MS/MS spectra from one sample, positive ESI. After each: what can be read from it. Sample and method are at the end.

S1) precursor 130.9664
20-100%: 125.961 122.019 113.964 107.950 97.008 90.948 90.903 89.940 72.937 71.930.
Probably not a sample metabolite as such: iron adduct ion, FeC2H5NO2+. Confidence 0.97. Elutes at 145 s.

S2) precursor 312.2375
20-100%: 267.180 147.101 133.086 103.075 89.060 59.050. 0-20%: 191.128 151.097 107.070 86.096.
Likely formula C14H30O6 ([M+NH4]+, ion C14H34NO6+). This scan alone may not settle the call. Confidence 0.76. Elutes at 146 s.
Assigned peaks: 59.050 C3H7O+; 89.060 C4H9O2+; 103.075 C5H11O2+; 107.070 C4H11O3+; 133.086 C6H13O3+; 147.101 C7H15O3+; 151.097 C6H15O4+; 267.180 C12H27O6+ loss of C2H7N

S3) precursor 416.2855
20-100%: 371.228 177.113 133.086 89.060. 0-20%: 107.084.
Likely formula C18H38O9 ([M+NH4]+, ion C18H42NO9+). Class: Organooxygen compounds. Confidence 0.83. Elutes at 148 s.
Possible structures for C18H38O9 [M+NH4]+ (probability): 3,6,9,12,15,18,21,24-octaoxahexacosan-1-ol, CCOCCOCCOCCOCCOCCOCCOCCOCCO (41%); not listed (59%)
Assigned peaks: 89.060 C4H9O2+; 133.086 C6H13O3+; 177.113 C8H17O4+; 371.228 C16H35O9+ loss of C2H7N

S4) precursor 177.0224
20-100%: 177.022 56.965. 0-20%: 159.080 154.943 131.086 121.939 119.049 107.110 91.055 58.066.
Unassigned. Elutes at 149 s.

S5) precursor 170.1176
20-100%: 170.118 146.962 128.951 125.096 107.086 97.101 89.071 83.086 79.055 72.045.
The ion is C9H16NO2+. Confidence 0.99. Elutes at 153 s.
Assigned peaks: 72.045 C3H6NO+ loss of C6H10O; 79.055 C6H7+ loss of C3H9NO2; 83.086 C6H11+ loss of C3H5NO2; 97.101 C7H13+ loss of C2H3NO2; 107.086 C8H11+ loss of CH5NO2; 125.096 C8H13O+ loss of CH3NO; 170.118 C9H16NO2+ (precursor)

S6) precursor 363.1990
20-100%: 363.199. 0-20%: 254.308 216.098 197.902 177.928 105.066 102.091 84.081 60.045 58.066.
Candidate ion formulas, none certain: C13H27N6O6+, score 0.25. Fragments with one fitting formula: 105.066 C3H9N2O2+, 102.091 C5H12NO+, 84.081 C5H10N+, 60.045 C2H6NO+, 58.066 C3H8N+. Often a marker: 84.081 (lysine or pipecolate immonium); isomers are possible. Elutes at 154 s.

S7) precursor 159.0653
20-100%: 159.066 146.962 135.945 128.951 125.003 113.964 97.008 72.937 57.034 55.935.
Best ion formula, uncertain: C7H11O4+. This scan alone may not settle the call. Much of the strong signal is not assigned to this ion. Elutes at 154 s.

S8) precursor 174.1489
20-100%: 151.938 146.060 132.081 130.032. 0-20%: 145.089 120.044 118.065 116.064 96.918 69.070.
The ion is C9H20NO2+. Elutes at 158 s.

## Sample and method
Organism: Homo sapiens
Instrument: Q Exactive
Material: saliva
Extract: 80% methanol
Time: waking
Data set: SEED - Saliva Dataset
Tags: saliva, human, SEED
Repository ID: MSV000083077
